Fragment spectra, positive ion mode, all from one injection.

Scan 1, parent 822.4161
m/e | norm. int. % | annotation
87.045 | 5 | C4H7O2+
89.060 | 45 | C4H9O2+
111.044 | 16 | C6H7O2+
129.055 | 6 | C6H9O3+
133.086 | 28 | C6H13O3+
137.060 | 7 | C8H9O2+
155.070 | 98 | 
156.076 | 8 | 
173.081 | 44 | C8H13O4+
175.051 | 5 | 
177.115 | 7 | 
217.107 | 27 | C10H17O5+
219.076 | 100 | 
220.080 | 13 | 
261.133 | 33 | C12H21O6+
262.137 | 5 | 
263.103 | 9 | 
305.160 | 7 | C14H25O7+
325.140 | 11 | 
435.175 | 31 | 
436.188 | 8 | 
805.399 | 7 | 
What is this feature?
Likely formula C19H30O9 ([2M+NH4]+, ion C38H64NO18+). Another ion of the same compound would help confirm this. Confidence 0.83. Elutes at 4.4 min.

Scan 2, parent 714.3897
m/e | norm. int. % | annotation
83.050 | 6 | C5H7O+
87.045 | 4 | 
89.060 | 23 | C4H9O2+
103.076 | 4 | C5H11O2+
111.044 | 19 | C6H7O2+
127.075 | 5 | C7H11O2+
129.055 | 6 | C6H9O3+
133.086 | 12 | C6H13O3+
137.060 | 6 | C8H9O2+
155.070 | 100 | 
156.074 | 9 | 
173.081 | 41 | C8H13O4+
174.087 | 3 | 
199.096 | 6 | C10H15O4+
217.107 | 32 | C10H17O5+
261.133 | 14 | C12H21O6+
389.180 | 16 | C18H29O9+
433.206 | 11 | C20H33O10+
449.188 | 4 | 
477.232 | 9 | C22H37O11+
521.261 | 4 | C24H41O12+ (loss of C8H19NO4)
697.363 | 6 | C32H57O16+ (loss of NH3)
Which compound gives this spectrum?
Likely formula C32H56O16 ([M+NH4]+, ion C32H60NO16+). Confidence 0.90. Elutes at 4.5 min.

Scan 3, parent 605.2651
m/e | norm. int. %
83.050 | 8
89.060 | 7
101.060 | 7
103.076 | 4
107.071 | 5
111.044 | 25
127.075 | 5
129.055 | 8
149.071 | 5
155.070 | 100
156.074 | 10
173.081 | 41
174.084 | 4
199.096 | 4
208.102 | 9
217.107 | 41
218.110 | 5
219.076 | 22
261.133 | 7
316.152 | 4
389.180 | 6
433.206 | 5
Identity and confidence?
Low-mass fragments fit 107.071 C4H11O3+, 89.060 C4H9O2+. Formula: undetermined. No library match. Elutes at 5.6 min.

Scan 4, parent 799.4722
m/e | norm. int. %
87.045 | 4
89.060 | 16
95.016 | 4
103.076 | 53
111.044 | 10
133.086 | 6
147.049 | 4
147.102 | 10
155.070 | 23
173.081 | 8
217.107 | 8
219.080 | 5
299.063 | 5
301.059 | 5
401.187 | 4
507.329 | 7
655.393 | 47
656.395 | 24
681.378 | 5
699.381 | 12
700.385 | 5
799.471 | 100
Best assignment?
Low-mass fragments fit 89.060 C4H9O2+, 87.045 C4H7O2+. Often a marker: 89.060 (polyethylene glycol unit); isomers are possible. Formula: undetermined. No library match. Elutes at 7.6 min.

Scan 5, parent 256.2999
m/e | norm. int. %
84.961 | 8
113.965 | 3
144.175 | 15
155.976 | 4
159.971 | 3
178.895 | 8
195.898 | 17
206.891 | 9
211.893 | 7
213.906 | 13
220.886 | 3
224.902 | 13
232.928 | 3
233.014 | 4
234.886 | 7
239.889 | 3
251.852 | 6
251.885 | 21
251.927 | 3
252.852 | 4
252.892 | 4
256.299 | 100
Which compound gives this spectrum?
Likely inorganic or metal-containing ion. Confidence 0.80. Elutes at 11.3 min.

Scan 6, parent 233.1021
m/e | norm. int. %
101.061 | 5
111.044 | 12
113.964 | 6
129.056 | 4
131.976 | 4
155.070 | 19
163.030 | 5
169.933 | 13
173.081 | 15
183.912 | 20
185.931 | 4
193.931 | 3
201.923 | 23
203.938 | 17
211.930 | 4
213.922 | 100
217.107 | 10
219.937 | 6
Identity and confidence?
Losses from the precursor: C2H4O2 to 173.081. Low-mass fragments fit 101.061 C5H9O2+. Formula: undetermined. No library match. Elutes at 11.7 min.

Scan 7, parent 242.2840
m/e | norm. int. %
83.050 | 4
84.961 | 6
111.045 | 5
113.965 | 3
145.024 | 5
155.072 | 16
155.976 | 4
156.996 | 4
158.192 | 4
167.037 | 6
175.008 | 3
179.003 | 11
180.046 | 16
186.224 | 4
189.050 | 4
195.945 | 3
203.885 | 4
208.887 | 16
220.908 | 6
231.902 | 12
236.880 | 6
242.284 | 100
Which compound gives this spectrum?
Ion formula probably C16H36N+. Elutes at 12.0 min.

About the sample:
Organism: Homo sapiens
Instrument: Q Exactive
Preparation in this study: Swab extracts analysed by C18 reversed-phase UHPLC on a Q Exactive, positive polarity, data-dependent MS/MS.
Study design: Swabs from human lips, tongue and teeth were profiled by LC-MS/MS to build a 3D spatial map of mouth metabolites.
Method: C18 RP-UHPLC, Q Exactive, positive mode
Material: mouth swab
Study: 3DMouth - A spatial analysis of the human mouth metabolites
